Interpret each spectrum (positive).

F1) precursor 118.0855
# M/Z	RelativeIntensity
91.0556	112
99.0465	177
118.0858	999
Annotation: Tentative composition C5H12NO2+. This scan alone may not settle the call. RT 1.4 min.

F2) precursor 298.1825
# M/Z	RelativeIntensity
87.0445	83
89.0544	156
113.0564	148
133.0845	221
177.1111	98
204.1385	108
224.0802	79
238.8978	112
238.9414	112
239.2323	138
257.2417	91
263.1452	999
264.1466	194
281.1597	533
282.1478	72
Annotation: Candidate ion formulas, none certain: C16H28NO2S+ (38% of fragment height). Neutral losses: H2O + NH3 to 263.1452. Small ions: 87.0445 C4H7O2+. RT 2.3 min.

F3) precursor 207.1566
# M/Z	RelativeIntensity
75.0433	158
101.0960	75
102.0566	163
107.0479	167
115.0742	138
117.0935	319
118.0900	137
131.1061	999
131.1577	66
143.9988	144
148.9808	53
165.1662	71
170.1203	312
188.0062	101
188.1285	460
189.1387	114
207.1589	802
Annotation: Small ions: 75.0433 C3H7O2+. RT 2.9 min.

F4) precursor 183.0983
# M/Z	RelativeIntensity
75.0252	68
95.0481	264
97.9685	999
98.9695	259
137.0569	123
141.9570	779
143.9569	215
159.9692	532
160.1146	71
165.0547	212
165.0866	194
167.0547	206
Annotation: Likely inorganic or metal-containing ion. (p = 0.80). RT 3.2 min.

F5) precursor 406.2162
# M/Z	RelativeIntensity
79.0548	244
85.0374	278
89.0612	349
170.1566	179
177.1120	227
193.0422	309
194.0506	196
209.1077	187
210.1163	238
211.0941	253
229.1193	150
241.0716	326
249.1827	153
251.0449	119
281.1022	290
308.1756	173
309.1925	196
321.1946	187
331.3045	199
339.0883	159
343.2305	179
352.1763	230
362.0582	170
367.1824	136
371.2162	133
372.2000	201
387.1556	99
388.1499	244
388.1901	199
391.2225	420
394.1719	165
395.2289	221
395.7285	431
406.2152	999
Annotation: Small ions: 89.0612 C4H9O2+, 79.0548 C6H7+. Often a marker: 89.0612 (polyethylene glycol unit); isomers are possible. RT 3.2 min.

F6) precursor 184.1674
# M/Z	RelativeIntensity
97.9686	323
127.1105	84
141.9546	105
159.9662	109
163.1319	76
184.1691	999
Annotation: Tentative composition C11H22NO+. May be an in-source fragment. RT 3.3 min.

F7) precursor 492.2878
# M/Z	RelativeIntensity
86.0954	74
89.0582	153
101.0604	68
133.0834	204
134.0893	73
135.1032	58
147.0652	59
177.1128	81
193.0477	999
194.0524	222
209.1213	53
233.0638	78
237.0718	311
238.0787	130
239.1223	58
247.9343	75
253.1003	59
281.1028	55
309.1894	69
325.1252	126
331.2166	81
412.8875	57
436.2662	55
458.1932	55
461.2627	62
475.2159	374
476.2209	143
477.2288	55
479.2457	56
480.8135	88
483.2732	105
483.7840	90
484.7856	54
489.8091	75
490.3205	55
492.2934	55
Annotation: Small ions: 89.0582 C4H9O2+, 86.0954 C5H12N+. Often a marker: 89.0582 (polyethylene glycol unit); isomers are possible. RT 3.4 min.

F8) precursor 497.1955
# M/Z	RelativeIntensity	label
89.0608	763	C4H9O2+
103.0508	173
133.0851	799	C6H13O3+
135.0986	113
161.0807	96	C7H13O4+
175.0970	109	C8H15O4+
176.0999	175
177.1129	471	C8H17O4+
181.9722	193
183.0975	146	C8H16NaO3+
190.1095	153
221.1365	123	C10H21O5+
228.1194	177
234.0866	101
239.0654	128
243.1551	121	C11H24NaO4+
293.0982	151
295.1790	106
347.1759	124
353.2080	153
353.2246	145
366.8395	106
419.8487	114
421.2395	166
421.7677	138
439.7542	96
459.2667	94
477.2457	87
479.5652	126
488.2980	148
490.2608	197
490.7717	119
494.3022	468
494.7966	128
497.2017	999	C22H34NaO11+ precursor
Annotation: Likely formula C22H34O11 ([M+Na]+, ion C22H34NaO11+). Class: Benzene and substituted derivatives. This ion alone may not settle the call. (p = 0.86). RT 3.4 min.

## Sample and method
Sample origin: Homo sapiens
MS platform: maXis
Preparation in this study: Skin swab extracts analysed by LC-MS/MS on a maXis qTOF instrument.
Study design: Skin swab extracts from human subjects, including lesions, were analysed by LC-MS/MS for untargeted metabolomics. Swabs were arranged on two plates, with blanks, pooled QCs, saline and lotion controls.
Material: skin swab extract
Dataset: skin swabs
MassIVE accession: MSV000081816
